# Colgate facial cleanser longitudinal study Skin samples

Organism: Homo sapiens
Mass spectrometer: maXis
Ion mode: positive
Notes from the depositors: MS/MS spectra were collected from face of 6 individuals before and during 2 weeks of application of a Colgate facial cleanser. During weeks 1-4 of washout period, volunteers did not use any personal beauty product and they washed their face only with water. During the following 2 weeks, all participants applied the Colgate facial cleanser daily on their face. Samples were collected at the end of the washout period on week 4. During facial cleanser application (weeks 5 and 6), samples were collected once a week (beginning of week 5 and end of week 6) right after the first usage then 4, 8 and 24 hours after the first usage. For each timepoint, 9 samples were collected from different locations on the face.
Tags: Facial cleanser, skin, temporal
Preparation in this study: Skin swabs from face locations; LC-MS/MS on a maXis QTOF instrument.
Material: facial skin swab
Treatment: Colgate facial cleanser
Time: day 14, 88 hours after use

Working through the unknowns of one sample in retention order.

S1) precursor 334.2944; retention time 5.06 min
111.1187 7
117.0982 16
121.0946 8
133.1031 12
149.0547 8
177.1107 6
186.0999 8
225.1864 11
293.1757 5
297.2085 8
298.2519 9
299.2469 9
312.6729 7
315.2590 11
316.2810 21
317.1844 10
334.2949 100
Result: Tentative composition C18H40NO4+. This scan alone may not settle the call.

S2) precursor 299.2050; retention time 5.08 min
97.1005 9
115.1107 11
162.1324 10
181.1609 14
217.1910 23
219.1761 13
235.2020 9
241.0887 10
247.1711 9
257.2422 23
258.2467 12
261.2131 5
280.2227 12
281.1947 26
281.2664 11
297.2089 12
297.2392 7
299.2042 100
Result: Mass differences fit H2O to 281.1947. By mass alone: 97.1005 C7H13+.

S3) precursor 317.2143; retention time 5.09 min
121.1036 2
135.1187 3
149.0606 2
217.1969 3
281.1948 5 C17H29OS+ (loss of 2 H2O)
299.2054 100 C17H31O2S+ (loss of H2O)
300.2102 18
301.2066 5
317.2146 23 C17H33O3S+ (precursor)
Result: Tentative composition C17H33O3S+.
